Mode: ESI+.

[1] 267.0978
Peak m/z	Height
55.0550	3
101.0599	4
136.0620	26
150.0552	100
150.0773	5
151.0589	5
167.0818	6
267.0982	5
Ranked ion formulas (unconfirmed): C12H15N2O5+ 0.71. Top candidate: [M+H]+ of C12H14N2O5. Under C12H15N2O5+: assigned ions: 167.0818 C8H11N2O2+, 150.0552 C8H8NO2+, 101.0599 C5H9O2+. Elutes at 0.4 min.

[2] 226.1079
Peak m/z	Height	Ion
55.0549	37	C4H7+ (C7H9NO4 lost)
74.0604	14	C3H8NO+ (C8H8O3 lost)
83.0494	15	C5H7O+ (C6H9NO3 lost)
101.0600	64	C5H9O2+ (C6H7NO2 lost)
108.0446	61	C6H6NO+ (C5H10O3 lost)
116.0709	14	C5H10NO2+ (C6H6O2 lost)
126.0551	97	C6H8NO2+ (C5H8O2 lost)
172.9527	24
208.0959	22
226.1063	100	C11H16NO4+ (precursor)
Likely formula C11H15NO4 ([M+H]+, ion C11H16NO4+). Confidence 0.82. Elutes at 0.4 min.

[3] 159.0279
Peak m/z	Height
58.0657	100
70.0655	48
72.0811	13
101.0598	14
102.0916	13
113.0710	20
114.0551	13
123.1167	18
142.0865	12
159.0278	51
Unknown. Elutes at 0.4 min.

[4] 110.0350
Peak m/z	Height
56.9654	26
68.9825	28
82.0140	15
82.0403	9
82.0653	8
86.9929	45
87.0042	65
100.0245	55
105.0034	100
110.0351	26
The ion is C4H4N3O+. Possibly formed in the source. Some main peaks are unassigned, so the spectrum may be mixed. Elutes at 0.4 min.

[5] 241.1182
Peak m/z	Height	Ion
55.0548	11	C4H7+ (C7H10N2O4 lost)
84.0810	16	C5H10N+ (C6H7NO4 lost)
101.0599	26	C5H9O2+ (C6H8N2O2 lost)
124.0395	14	C6H6NO2+ (C5H11NO2 lost)
124.0758	20	C7H10NO+ (C4H7NO3 lost)
140.0709	12	C7H10NO2+ (C4H7NO2 lost)
152.0714	31	C8H10NO2+ (C3H7NO2 lost)
182.0398	12
223.1082	16	C11H15N2O3+ (H2O lost)
241.1190	100	C11H17N2O4+ (precursor)
Tentative composition C11H17N2O4+. This scan alone may not settle the call. Confidence 0.86. Elutes at 0.4 min.

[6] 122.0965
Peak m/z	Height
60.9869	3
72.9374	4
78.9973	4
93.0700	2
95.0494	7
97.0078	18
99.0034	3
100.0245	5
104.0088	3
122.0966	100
Tentative composition C8H12N+. This scan alone may not settle the call. Elutes at 0.4 min.

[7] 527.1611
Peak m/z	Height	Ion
159.0281	100
189.1642	6	C14H21+
231.8428	6
275.0749	25
298.8255	6
329.9312	6
470.1084	7
Tentative composition C20H24N8NaO8+. Another ion of the same compound would help confirm this. Confidence 0.53. Elutes at 0.4 min.

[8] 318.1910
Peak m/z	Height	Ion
72.0811	13	C4H10N+
84.0811	14	C5H10N+
86.0967	10	C5H12N+
101.0600	8	C5H9O2+
129.1022	5
129.9926	6
142.0871	6	C7H12NO2+ (C8H16O4 lost)
282.1707	13	C15H24NO4+ (2 H2O lost)
300.1810	19	C15H26NO5+ (H2O lost)
318.1916	100	C15H28NO6+ (precursor)
Tentative composition C15H28NO6+. This scan alone may not settle the call. Confidence 0.78. Elutes at 0.5 min.
Chance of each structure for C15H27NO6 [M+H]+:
  0.17 CC(C)C(O)(C(=O)OCC1CC[N+]2([O-])CCC(O)C12)C(C)O
  0.11 CC(C)C(O)(C(=O)OC1CC[N+]2([O-])CCC(CO)C12)C(C)O
  0.72 not listed

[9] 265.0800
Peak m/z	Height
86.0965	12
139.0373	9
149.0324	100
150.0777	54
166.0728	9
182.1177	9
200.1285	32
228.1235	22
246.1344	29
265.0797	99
[M+Na]+ of C10H14N2O5, probably Thymidine, Cc1cn(C2CC(O)C(CO)O2)c(=O)[nH]c1=O. Elutes at 0.5 min.

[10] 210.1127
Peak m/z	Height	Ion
55.0548	24	C4H7+ (C7H9NO3 lost)
83.0492	12	C5H7O+ (C6H9NO2 lost)
101.0599	41	C5H9O2+ (C6H7NO lost)
110.0602	100	C6H8NO+ (C5H8O2 lost)
150.0549	13	C8H8NO2+ (C3H8O lost)
152.0708	18	C8H10NO2+ (C3H6O lost)
187.9169	23
192.0659	22
205.9278	16
210.1123	100	C11H16NO3+ (precursor)
Likely formula C11H15NO3 ([M+H]+, ion C11H16NO3+). Confidence 0.72. Elutes at 0.5 min.

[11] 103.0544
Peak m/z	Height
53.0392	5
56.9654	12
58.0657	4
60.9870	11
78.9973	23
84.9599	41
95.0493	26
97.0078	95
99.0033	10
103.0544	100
The ion is C8H7+. Possibly formed in the source. Some main peaks are unassigned, so the spectrum may be mixed. Elutes at 0.5 min.

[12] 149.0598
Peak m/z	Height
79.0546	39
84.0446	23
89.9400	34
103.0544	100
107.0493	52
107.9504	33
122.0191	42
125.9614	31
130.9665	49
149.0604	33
Likely formula C9H8O2 ([M+H]+, ion C9H9O2+). Elutes at 0.5 min.

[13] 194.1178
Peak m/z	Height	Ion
58.0656	15	C3H8N+ (C8H8O2 lost)
84.9601	4
107.0490	3	C7H7O+ (C4H9NO lost)
135.0442	54	C8H7O2+ (C3H9N lost)
136.0485	2
170.9145	7
188.9249	20
194.1178	100	C11H16NO2+ (precursor)
Tentatively (4-carboxyphenyl)methyl-trimethylazanium, C[N+](C)(C)Cc1ccc(C(=O)O)cc1 (C11H16NO2, [M]+). Likely class: Benzene and substituted derivatives. Confidence 0.67. Elutes at 0.5 min.
Chance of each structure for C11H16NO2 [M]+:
  0.67 (4-carboxyphenyl)methyl-trimethylazanium, C[N+](C)(C)Cc1ccc(C(=O)O)cc1
  0.03 (3-carboxyphenyl)methyl-trimethylazanium, C[N+](C)(C)Cc1cccc(C(=O)O)c1
  0.30 not listed

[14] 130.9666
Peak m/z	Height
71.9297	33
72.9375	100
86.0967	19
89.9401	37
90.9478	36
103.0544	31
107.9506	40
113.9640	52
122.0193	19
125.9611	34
Likely iron adduct ion: FeC2H5NO2+. Confidence 0.97. Elutes at 0.6 min.

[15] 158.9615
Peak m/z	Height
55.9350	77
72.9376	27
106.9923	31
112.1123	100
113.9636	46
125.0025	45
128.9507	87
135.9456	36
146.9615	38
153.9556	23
Likely iron adduct ion: FeC3H5NO3+. Confidence 0.97. Elutes at 0.6 min.

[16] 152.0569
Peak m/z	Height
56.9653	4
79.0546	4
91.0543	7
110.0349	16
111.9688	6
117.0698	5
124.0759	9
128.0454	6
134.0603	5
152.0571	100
The ion is C5H6N5O+. Elutes at 0.6 min.

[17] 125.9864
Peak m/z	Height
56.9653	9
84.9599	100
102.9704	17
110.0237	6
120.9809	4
Likely calcium adduct ion: CaC3H4NO2+. Confidence 0.65. Elutes at 0.6 min.

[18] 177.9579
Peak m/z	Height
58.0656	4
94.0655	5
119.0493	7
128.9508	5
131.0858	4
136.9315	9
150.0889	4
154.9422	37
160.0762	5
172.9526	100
Reads as inorganic or metal-containing ion. Confidence 0.80. Elutes at 0.6 min.

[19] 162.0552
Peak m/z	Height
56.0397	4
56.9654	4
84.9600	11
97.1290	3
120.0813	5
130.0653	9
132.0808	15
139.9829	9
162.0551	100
Tentative composition C9H8NO2+. Elutes at 0.6 min.

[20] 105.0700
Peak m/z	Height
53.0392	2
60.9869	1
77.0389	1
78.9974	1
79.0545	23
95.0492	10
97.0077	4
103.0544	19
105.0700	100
The ion is C8H9+. Elutes at 0.6 min.

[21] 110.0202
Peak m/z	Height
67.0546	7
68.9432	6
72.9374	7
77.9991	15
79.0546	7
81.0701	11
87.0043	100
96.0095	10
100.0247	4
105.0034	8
Likely magnesium adduct ion: MgC2H4N3O+. This scan alone may not settle the call. Confidence 0.89. Elutes at 0.6 min.

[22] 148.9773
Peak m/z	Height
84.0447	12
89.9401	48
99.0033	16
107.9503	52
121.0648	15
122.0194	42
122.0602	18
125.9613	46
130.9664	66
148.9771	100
Reads as inorganic or metal-containing ion. Confidence 0.80. Elutes at 0.6 min.

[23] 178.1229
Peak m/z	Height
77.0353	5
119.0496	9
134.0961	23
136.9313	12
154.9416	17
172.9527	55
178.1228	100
Tentative composition C11H16NO+. Elutes at 0.7 min.

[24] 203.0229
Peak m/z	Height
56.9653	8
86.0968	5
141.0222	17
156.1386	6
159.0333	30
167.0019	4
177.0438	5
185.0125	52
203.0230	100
Likely calcium adduct ion: CaC6H11O5+. Confidence 0.80. Elutes at 0.7 min.

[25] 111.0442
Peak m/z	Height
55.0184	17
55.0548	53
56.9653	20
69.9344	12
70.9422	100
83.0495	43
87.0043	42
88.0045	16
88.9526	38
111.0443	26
The ion is C6H7O2+. Some main peaks are unassigned, so the spectrum may be mixed. Elutes at 0.7 min.

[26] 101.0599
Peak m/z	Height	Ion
55.0548	100	C4H7+ (CH2O2 lost)
56.9653	4
59.0497	28	C3H7O+ (C2H2O lost)
72.9377	5
83.0494	14	C5H7O+ (H2O lost)
97.0078	10
101.0598	26	C5H9O2+ (precursor)
Tentatively 5-valerolactone, O=C1CCCCO1 (C5H8O2, [M+H]+). Likely class: Lactones. Confidence 0.64. Elutes at 0.7 min.
Chance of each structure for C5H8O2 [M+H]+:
  0.64 5-valerolactone, O=C1CCCCO1
  0.05 Gamma-Valerolactone, CC1CCC(=O)O1
  0.31 not listed

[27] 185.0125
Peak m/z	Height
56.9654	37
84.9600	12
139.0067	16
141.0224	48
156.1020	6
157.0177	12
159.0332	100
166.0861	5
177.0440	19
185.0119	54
Likely calcium adduct ion: CaC6H9O4+. Confidence 0.71. Elutes at 0.7 min.

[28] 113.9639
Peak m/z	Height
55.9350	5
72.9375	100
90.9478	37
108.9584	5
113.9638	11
Reads as inorganic or metal-containing ion. Confidence 0.80. Elutes at 0.7 min.

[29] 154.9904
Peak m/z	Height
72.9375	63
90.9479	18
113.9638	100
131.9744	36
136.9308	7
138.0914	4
Reads as inorganic or metal-containing ion. Confidence 0.80. Elutes at 0.9 min.

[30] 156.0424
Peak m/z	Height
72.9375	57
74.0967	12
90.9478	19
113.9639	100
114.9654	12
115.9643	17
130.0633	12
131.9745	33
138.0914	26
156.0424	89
No annotation. Elutes at 0.9 min.

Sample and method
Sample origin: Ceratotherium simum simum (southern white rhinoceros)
Mass spectrometer: Q Exactive
Material: feces
Extract: methanol-water (1:1)
Setting: zoo
Sex: female
Health: healthy
Latitude and longitude as deposited: 32.88 N, 117.23 W
Method: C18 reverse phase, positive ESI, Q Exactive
Project: SD Zoo - Rhino fecal samples 2019
Accession: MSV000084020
